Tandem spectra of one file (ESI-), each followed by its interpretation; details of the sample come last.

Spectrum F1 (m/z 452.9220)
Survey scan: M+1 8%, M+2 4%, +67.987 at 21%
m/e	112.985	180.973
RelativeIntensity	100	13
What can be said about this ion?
Reads as salt cluster ion (C7H3O10F6Na4-). Observed at 865 s. CE 30.

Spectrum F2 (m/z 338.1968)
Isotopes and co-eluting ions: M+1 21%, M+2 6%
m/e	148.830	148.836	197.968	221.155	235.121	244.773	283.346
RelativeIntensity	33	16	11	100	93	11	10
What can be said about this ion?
Best ion formula, uncertain: C18H28NO5-. This scan alone may not settle the call. Observed at 866 s. CE 30.
Peaks: m/z 221.155 C14H21O2- | m/z 235.121 C13H17NO3-•

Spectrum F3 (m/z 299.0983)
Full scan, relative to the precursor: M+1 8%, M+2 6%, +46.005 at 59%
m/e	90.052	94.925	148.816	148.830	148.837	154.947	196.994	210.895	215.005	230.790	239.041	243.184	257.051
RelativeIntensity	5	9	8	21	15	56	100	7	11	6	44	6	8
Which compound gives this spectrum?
Formula candidates: C14H20ClN2OS- (score 0.34, explains 56%). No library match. Observed at 867 s. CE 30.

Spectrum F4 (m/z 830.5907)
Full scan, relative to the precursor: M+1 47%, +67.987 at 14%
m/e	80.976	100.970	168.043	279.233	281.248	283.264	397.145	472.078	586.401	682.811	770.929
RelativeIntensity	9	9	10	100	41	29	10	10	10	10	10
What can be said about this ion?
Likely formula C44H84NO8P ([M+HCOO]-, ion C45H85NO10P-). This scan alone may not settle the call. Observed at 868 s. CE 30.
Peaks: m/z 168.043 C4H11NO4P- | m/z 279.233 C18H31O2- | m/z 281.248 C18H33O2- | m/z 283.264 C18H35O2-

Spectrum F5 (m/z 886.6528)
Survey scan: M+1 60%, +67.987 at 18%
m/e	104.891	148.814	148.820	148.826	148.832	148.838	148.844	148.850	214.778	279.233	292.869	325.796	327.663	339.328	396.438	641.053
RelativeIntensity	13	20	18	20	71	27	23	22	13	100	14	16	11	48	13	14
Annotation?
Composition C49H93NO10P-; not identified further. This scan alone may not settle the call. Some main peaks are unassigned, so the spectrum may be mixed. Observed at 868 s. CE 30.

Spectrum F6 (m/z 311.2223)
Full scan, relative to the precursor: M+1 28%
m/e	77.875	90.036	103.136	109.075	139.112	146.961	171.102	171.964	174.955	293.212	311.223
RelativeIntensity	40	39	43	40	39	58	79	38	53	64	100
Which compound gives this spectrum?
Composition C18H31O4-; not identified further. Observed at 868 s. CE 30.

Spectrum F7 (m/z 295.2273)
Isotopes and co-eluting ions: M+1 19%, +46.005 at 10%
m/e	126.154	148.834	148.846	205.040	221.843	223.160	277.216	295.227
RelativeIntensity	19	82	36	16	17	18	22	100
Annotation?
Composition C18H31O3-; not identified further. This scan alone may not settle the call. Some main peaks are unassigned, so the spectrum may be mixed. Observed at 869 s. CE 30.

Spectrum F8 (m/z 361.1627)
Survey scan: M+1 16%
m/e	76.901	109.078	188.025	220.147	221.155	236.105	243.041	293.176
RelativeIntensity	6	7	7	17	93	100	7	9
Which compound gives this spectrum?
Tentatively CC(C)(C)C1=CC(O)(CCC(=O)O)C=C(C(C)(C)C)C1=O (C17H26O4, [M-H+HCOONa]-). This ion alone may not settle the call. Observed at 869 s. CE 30.
Peaks: m/z 220.147 C14H20O2-• | m/z 221.155 C14H21O2- | m/z 236.105 C13H16O4-• | m/z 293.176 C17H25O4- (loss of CHNaO2)

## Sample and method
Source: Helicoverpa armigera
MS platform: Thermo Fusion Tribrid Orbitrap
Preparation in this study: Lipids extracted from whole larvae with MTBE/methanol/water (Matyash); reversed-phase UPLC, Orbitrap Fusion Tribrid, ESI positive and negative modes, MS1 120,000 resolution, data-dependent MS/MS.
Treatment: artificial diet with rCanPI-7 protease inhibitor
Method: negative mode
Medium: artificial diet
Time: early response (0.5-6 h)
Material: whole larvae
Study: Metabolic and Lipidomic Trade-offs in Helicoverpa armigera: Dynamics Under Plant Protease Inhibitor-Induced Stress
